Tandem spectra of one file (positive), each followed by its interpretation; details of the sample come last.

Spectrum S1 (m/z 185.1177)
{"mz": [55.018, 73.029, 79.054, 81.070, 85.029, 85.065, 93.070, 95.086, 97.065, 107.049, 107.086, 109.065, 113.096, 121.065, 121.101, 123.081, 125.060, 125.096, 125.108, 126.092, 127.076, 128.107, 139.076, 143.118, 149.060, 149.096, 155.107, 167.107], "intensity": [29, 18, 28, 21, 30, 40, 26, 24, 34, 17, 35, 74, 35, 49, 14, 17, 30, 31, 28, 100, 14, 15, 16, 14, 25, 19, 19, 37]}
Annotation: Losses from the precursor: H2O to 167.107, CH2O to 155.107, 2 H2O to 149.096, C2H4O2 to 125.096. Small ions: 167.107 C10H15O2+, 155.107 C9H15O2+, 143.118 C7H15N2O+, 139.076 C8H11O2+, 128.107 C7H14NO+, 127.076 C7H11O2+, 126.092 C7H12NO+, 125.108 C7H13N2+, 125.096 C8H13O+, 125.060 C7H9O2+, 123.081 C8H11O+, 121.101 C9H13+, 113.096 C7H13O+, 109.065 C7H9O+, 107.086 C8H11+, 97.065 C6H9O+, 95.086 C7H11+, 93.070 C7H9+, 85.065 C5H9O+, 85.029 C4H5O2+, 81.070 C6H9+, 79.054 C6H7+, 73.029 C3H5O2+, 55.018 C3H3O+. RT = 0.7 min

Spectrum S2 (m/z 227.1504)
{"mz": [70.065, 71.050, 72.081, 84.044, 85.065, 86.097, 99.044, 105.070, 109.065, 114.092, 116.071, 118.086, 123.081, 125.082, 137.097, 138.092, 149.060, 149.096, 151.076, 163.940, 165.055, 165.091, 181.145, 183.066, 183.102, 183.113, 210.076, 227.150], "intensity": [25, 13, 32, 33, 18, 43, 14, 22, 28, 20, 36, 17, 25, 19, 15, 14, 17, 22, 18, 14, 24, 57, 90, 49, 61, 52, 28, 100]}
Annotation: Tentative composition C10H19N4O2+. The call may need more than this one scan. Estimated probability 0.79. RT = 1.6 min.
Peak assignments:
70.065 C4H8N+
71.050 C4H7O+
72.081 C4H10N+
84.044 C4H6NO+
85.065 C5H9O+
86.097 C5H12N+
99.044 C5H7O2+
105.070 C8H9+
109.065 C7H9O+
114.092 C6H12NO+
116.071 C5H10NO2+
118.086 C5H12NO2+
123.081 C8H11O+
125.082 C5H9N4+
138.092 C8H12NO+
181.145 C9H17N4+
183.113 C9H15N2O2+
227.150 C10H19N4O2+ precursor

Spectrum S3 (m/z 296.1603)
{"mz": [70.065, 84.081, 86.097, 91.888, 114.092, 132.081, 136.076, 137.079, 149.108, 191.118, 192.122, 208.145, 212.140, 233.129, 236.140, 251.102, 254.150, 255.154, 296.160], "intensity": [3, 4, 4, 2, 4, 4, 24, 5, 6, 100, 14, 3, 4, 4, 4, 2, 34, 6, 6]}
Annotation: Tentative composition C14H22N3O4+. Estimated probability 0.66. RT = 1.6 min.
Candidates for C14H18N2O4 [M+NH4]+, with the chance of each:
2-(2-acetamidopropanoylamino)-3-phenylpropanoic acid, CC(=O)NC(C)C(=O)NC(Cc1ccccc1)C(=O)O (15%)
not listed (85%)
Peak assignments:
84.081 C5H10N+
86.097 C5H12N+
114.092 C6H12NO+
132.081 C9H10N+
136.076 C8H10NO+
149.108 C9H13N2+
191.118 C11H15N2O+
236.140 C12H18N3O2+
254.150 C12H20N3O3+
296.160 C14H22N3O4+ precursor

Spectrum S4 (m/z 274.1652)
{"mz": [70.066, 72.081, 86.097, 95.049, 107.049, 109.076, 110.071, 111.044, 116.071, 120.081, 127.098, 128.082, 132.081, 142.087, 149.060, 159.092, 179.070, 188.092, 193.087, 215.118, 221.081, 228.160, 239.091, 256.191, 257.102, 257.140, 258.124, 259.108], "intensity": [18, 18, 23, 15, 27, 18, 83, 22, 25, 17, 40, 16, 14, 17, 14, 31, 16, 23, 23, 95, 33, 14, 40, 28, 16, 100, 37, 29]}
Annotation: Tentative composition C13H24NO5+. RT = 1.2 min

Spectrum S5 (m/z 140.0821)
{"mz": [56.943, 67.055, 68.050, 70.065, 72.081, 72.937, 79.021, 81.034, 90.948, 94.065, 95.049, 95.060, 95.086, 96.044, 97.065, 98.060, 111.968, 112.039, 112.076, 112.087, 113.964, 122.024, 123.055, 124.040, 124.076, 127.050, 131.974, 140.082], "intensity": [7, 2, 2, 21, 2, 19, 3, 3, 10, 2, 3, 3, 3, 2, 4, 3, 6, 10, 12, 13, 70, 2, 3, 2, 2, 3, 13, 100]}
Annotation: The ion is C6H10N3O+. A better scan would help confirm this. RT = 0.4 min

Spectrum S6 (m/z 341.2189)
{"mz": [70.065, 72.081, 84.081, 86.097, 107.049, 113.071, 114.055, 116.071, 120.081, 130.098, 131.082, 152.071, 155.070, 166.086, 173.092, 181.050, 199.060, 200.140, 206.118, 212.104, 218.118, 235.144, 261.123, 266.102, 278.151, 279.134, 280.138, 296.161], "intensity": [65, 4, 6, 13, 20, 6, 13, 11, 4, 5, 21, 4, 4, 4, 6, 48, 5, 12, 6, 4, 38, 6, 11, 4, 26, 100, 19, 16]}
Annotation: Losses from the precursor: C2H7N to 296.161. Small ions: 173.092 C7H13N2O3+, 131.082 C5H11N2O2+, 130.098 C5H12N3O+, 116.071 C5H10NO2+, 114.055 C5H8NO2+, 113.071 C5H9N2O+, 107.049 C7H7O+, 86.097 C5H12N+, 84.081 C5H10N+, 70.065 C4H8N+. Commonly read as 70.065 (proline immonium), though other structures fit. RT = 1.3 min

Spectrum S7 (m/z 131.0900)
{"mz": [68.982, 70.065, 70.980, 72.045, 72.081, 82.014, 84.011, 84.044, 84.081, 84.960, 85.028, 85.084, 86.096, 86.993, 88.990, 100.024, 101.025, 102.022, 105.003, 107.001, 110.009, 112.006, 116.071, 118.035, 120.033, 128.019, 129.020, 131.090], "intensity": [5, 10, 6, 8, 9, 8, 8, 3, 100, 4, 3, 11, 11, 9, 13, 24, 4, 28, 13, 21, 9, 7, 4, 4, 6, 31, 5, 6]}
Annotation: No annotation. RT = 0.2 min

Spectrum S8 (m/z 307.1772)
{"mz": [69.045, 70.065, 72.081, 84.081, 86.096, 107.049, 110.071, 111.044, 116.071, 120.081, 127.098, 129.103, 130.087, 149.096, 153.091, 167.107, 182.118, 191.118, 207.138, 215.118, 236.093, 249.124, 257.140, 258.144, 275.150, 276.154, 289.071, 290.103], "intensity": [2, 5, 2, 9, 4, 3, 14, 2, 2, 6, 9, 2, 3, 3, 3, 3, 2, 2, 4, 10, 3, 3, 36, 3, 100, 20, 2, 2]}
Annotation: Losses from the precursor: CH4O to 275.150. Small ions: 127.098 C5H11N4+, 120.081 C8H10N+, 110.071 C5H8N3+, 84.081 C5H10N+. Tentative formulas, best first: C15H23N4O3+ (86% of fragment height). RT = 1.3 min

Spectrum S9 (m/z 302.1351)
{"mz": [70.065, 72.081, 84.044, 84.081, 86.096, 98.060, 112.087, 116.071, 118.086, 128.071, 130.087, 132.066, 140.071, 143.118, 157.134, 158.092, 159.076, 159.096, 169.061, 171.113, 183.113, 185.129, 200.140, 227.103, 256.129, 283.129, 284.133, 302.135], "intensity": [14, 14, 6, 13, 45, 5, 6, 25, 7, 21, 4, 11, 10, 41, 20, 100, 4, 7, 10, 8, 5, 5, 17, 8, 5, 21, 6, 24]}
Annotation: Tentative formulas, best first: C12H20N3O6+ (88% of fragment height). The first would be C12H19N3O6 as [M+H]+. If C12H20N3O6+: fragments: 256.129 C11H18N3O4+, 227.103 C10H15N2O4+, 200.140 C9H18N3O2+, 185.129 C9H17N2O2+, 183.113 C9H15N2O2+, 171.113 C8H15N2O2+, 169.061 C7H9N2O3+, 159.076 C6H11N2O3+, 158.092 C6H12N3O2+, 157.134 C8H17N2O+, 143.118 C7H15N2O+, 140.071 C7H10NO2+, 132.066 C5H10NO3+, 130.087 C6H12NO2+, 128.071 C6H10NO2+, 118.086 C5H12NO2+, 116.071 C5H10NO2+, 112.087 C5H10N3+, 98.060 C5H8NO+, 86.096 C5H12N+, 84.081 C5H10N+, 84.044 C4H6NO+, 72.081 C4H10N+, 70.065 C4H8N+. RT = 0.5 min

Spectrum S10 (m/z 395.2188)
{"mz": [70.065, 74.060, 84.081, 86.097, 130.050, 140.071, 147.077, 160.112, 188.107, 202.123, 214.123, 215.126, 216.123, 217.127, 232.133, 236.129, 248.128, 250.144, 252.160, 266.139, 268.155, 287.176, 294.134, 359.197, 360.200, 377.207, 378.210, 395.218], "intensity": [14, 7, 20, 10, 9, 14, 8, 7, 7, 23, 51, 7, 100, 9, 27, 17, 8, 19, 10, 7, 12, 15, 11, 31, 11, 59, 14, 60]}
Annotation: Ion C20H31N2O6+, likely [M+H]+ of C20H30N2O6; structure open. Estimated probability 0.81. RT = 0.8 min.
Peak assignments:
70.065 C4H8N+
74.060 C3H8NO+
84.081 C5H10N+
86.097 C5H12N+
130.050 C5H8NO3+
140.071 C7H10NO2+
147.077 C5H11N2O3+
160.112 C11H14N+
188.107 C12H14NO+
202.123 C13H16NO+
214.123 C14H16NO+
216.123 C10H18NO4+
232.133 C14H18NO2+
236.129 C13H18NO3+
248.128 C14H18NO3+
250.144 C14H20NO3+
252.160 C14H22NO3+
266.139 C14H20NO4+
268.155 C14H22NO4+
287.176 C17H23N2O2+
294.134 C15H20NO5+
359.197 C20H27N2O4+
377.207 C20H29N2O5+
395.218 C20H31N2O6+ precursor

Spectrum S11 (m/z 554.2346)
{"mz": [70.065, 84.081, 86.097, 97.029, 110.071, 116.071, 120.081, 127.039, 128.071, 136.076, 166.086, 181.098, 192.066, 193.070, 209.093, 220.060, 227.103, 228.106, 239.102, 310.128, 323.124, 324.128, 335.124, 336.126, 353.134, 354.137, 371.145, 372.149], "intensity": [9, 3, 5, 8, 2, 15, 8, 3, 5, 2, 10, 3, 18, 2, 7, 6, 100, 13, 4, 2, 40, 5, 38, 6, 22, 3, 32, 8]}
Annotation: Tentative composition C25H36N3O11+. Estimated probability 0.63. RT = 0.5 min.
Peak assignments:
70.065 C4H8N+
86.097 C5H12N+
97.029 C5H5O2+
116.071 C5H10NO2+
120.081 C8H10N+
128.071 C6H10NO2+
166.086 C9H12NO2+
192.066 C10H10NO3+
209.093 C10H13N2O3+
220.060 C11H10NO4+
227.103 C10H15N2O4+
323.124 C15H19N2O6+
335.124 C16H19N2O6+
353.134 C16H21N2O7+
371.145 C16H23N2O8+

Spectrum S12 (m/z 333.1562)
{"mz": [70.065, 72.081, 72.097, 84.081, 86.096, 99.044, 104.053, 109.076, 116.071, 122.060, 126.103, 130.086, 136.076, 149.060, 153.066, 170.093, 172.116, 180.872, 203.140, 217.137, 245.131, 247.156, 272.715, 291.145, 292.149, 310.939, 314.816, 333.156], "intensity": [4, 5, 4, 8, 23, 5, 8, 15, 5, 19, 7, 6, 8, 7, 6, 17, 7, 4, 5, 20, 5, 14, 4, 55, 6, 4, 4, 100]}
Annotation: Tentative composition C16H21N4O4+. This ion alone may not settle the call. Estimated probability 0.58. RT = 1.5 min.
Peak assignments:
70.065 C4H8N+
72.081 C4H10N+
84.081 C5H10N+
86.096 C5H12N+
99.044 C5H7O2+
109.076 C6H9N2+
116.071 C5H10NO2+
122.060 C7H8NO+
126.103 C6H12N3+
130.086 C6H12NO2+
136.076 C8H10NO+
149.060 C9H9O2+
153.066 C7H9N2O2+
170.093 C7H12N3O2+
247.156 C13H19N4O+
291.145 C14H19N4O3+
333.156 C16H21N4O4+ precursor

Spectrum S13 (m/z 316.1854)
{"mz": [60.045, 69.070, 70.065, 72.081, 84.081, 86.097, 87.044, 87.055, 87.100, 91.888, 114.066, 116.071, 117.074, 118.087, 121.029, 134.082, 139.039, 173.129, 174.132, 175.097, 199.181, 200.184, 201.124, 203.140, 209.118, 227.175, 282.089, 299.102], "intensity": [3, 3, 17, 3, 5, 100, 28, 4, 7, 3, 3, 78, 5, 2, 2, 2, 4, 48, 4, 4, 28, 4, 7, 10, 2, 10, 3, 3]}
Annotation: Tentatively Ser-Leu-Pro, CC(C)CC(NC(=O)C(N)CO)C(=O)N1CCCC1C(=O)O or a related isomer (C14H25N3O5, [M+H]+). Class: Carboxylic acids and derivatives. Estimated probability 0.52. RT = 1.6 min.
Candidates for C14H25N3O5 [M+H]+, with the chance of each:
Ser-Ile-Pro, CCC(C)C(NC(=O)C(N)CO)C(=O)N1CCCC1C(=O)O (17%)
Ser-Leu-Pro, CC(C)CC(NC(=O)C(N)CO)C(=O)N1CCCC1C(=O)O (5%)
Ile-Ser-Pro, CCC(C)C(N)C(=O)NC(CO)C(=O)N1CCCC1C(=O)O (5%)
not listed (73%)
Peak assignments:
70.065 C4H8N+
84.081 C5H10N+
86.097 C5H12N+
87.044 C4H7O2+
87.055 C3H7N2O+
116.071 C5H10NO2+
139.039 C7H7O3+
173.129 C8H17N2O2+
199.181 C11H23N2O+
201.124 C9H17N2O3+
203.140 C9H19N2O3+
227.175 C12H23N2O2+

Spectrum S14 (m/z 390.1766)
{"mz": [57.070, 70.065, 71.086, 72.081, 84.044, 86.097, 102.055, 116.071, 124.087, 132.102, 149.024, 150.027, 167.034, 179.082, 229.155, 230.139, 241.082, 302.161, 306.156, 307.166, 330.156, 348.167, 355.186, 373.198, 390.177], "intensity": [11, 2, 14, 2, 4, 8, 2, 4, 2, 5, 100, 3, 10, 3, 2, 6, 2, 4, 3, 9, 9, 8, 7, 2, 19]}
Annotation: Small ions: 132.102 C6H14NO2+, 86.097 C5H12N+, 71.086 C5H11+, 57.070 C4H9+. RT = 1.2 min

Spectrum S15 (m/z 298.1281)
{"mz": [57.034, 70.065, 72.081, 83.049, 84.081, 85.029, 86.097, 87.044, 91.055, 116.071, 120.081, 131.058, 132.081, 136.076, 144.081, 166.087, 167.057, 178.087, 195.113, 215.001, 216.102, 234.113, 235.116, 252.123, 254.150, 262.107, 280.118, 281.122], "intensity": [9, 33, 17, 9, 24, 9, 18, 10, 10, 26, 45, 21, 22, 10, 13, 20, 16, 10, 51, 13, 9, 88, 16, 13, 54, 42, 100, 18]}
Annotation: Ion C14H20NO6+, likely [M+H]+ of C14H19NO6; structure open. Estimated probability 0.86. RT = 0.8 min.
Peak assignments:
57.034 C3H5O+
70.065 C4H8N+
72.081 C4H10N+
83.049 C5H7O+
84.081 C5H10N+
85.029 C4H5O2+
86.097 C5H12N+
87.044 C4H7O2+
91.055 C7H7+
116.071 C5H10NO2+
120.081 C8H10N+
132.081 C9H10N+
136.076 C8H10NO+
144.081 C10H10N+
166.087 C9H12NO2+
178.087 C10H12NO2+
216.102 C13H14NO2+
234.113 C13H16NO3+
252.123 C13H18NO4+
262.107 C14H16NO4+
280.118 C14H18NO5+
